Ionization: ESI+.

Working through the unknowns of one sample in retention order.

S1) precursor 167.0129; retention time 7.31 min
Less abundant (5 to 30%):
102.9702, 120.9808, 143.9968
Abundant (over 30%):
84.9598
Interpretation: Likely inorganic or metal-containing ion.

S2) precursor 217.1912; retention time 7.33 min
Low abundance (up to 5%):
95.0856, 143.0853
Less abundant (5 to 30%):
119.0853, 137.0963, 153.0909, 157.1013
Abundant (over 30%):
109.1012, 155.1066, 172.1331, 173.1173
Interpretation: Possibly a dimer of the ion at 109.1012. Mass differences fit C2H7N to 172.1331. Small ions: 109.1012 C8H13+.

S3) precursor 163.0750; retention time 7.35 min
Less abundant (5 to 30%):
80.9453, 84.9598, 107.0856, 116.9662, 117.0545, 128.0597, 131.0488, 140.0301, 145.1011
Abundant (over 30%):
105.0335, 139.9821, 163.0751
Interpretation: Ion formula C10H11O2+; adduct and structure open.

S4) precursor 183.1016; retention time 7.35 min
Less abundant (5 to 30%):
81.0700 [C6H9+], 91.0541 [C7H7+], 93.0699 [C7H9+], 95.0492 [C6H7O+], 97.0647 [C6H9O+], 99.0441 [C5H7O2+], 105.0698 [C8H9+], 107.0858 [C8H11+], 109.1012 [C8H13+], 123.0441 [C7H7O2+], 125.0597 [C7H9O2+], 141.9585, 159.9693, 183.1020 [C10H15O3+ precursor]
Abundant (over 30%):
95.0855 [C7H11+], 113.9637, 119.0855 [C9H11+], 123.0805 [C8H11O+], 131.9742, 137.0960 [C9H13O+], 147.0804 [C10H11O+], 165.0912 [C10H13O2+]
Interpretation: Ion formula C10H15O3+; adduct and structure open.

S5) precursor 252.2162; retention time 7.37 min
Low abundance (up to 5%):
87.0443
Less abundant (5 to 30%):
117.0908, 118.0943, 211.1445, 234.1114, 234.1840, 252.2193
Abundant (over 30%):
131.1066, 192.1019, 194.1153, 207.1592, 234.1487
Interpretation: Ion formula probably C12H30NO4+.

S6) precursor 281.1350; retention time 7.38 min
Low abundance (up to 5%):
81.0700 [C6H9+], 85.0651 [C5H9O+], 95.0492 [C6H7O+], 95.0854 [C7H11+], 99.0438 [C5H7O2+], 107.0856 [C8H11+], 121.0655 [C8H9O+], 123.0802 [C8H11O+], 131.0853 [C10H11+], 147.1172 [C11H15+], 157.1004 [C12H13+], 175.1114 [C12H15O+], 193.0491, 203.1067 [C13H15O2+], 217.1225, 221.1163 [C13H17O3+], 223.0960, 245.1167
Less abundant (5 to 30%):
139.0364 [C5H8NaO3+], 165.0885 [C8H14NaO2+], 263.1260 [C13H20NaO4+]
Abundant (over 30%):
281.1354 [C13H22NaO5+ precursor]
Interpretation: Ion formula probably C13H22NaO5+.

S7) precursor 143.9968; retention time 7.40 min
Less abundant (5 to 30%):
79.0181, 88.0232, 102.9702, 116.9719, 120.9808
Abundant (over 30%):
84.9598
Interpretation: Probably not a sample metabolite as such: calcium adduct ion, CaC3H6NO3+.

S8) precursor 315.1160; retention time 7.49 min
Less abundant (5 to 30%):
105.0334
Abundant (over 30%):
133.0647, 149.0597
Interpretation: Tentative formulas, best first: C11H20N2NaO7+, score 0.13.

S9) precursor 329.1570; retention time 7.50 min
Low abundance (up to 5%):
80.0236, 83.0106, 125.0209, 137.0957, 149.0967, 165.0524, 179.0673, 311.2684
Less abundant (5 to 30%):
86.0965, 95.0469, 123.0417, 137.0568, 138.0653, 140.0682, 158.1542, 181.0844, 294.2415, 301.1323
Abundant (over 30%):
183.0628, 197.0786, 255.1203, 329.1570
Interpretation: Small ions: 158.1542 C9H20NO+, 149.0967 C10H13O+, 138.0653 C6H8N3O+, 86.0965 C5H12N+, 80.0236 C3H2N3+.

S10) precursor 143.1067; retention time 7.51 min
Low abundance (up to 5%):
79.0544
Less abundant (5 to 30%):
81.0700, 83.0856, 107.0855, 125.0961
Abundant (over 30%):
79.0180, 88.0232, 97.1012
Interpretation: C8H15O2+; most likely C8H14O2 as [M+H]+. No structure assigned. Some main peaks are unassigned, so the spectrum may be mixed.

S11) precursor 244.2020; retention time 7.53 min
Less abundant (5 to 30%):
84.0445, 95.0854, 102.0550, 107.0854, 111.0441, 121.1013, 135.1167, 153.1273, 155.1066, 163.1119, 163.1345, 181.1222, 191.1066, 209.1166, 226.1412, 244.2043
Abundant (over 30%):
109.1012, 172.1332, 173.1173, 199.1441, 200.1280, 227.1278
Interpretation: Mass differences fit C2H7N to 199.1441. Small ions: 135.1167 C10H15+, 121.1013 C9H13+, 109.1012 C8H13+, 107.0854 C8H11+, 102.0550 C4H8NO2+, 95.0854 C7H11+, 84.0445 C4H6NO+.

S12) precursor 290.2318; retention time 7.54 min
Less abundant (5 to 30%):
85.0648 [C5H9O+], 99.0441 [C5H7O2+], 123.0803 [C8H11O+], 133.1011 [C10H13+], 149.1326 [C11H17+], 151.1118 [C10H15O+], 167.1431, 173.1326 [C13H17+], 191.1430 [C13H19O+]
Abundant (over 30%):
109.1012 [C8H13+], 127.1117 [C8H15O+], 209.1536 [C13H21O2+], 227.1643 [C13H23O3+]
Interpretation: C15H32NO4+; most likely C15H28O4 as [M+NH4]+. No structure assigned.

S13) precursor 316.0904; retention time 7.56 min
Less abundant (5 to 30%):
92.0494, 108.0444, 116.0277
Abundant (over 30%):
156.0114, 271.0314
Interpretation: Tentative formulas, best first: C13H13F3N3O3+, score 0.25. Mass differences fit C2H7N to 271.0314. Small ions: 92.0494 C6H6N+.

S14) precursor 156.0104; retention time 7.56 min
Low abundance (up to 5%):
80.0497 [C5H6N+]
Less abundant (5 to 30%):
156.0114 [C6H6NO2S+ precursor]
Abundant (over 30%):
92.0495 [C6H6N+], 108.0444 [C6H6NO+], 110.0600
Interpretation: Tentatively Sulfanilic acid, Nc1ccc(S(=O)(=O)O)cc1 (C6H7NO3S, [M+H-H2O]+).
Possible structures for C6H7NO3S [M+H-H2O]+ (probability): Sulfanilic acid, Nc1ccc(S(=O)(=O)O)cc1 (0.55); something else (0.45)

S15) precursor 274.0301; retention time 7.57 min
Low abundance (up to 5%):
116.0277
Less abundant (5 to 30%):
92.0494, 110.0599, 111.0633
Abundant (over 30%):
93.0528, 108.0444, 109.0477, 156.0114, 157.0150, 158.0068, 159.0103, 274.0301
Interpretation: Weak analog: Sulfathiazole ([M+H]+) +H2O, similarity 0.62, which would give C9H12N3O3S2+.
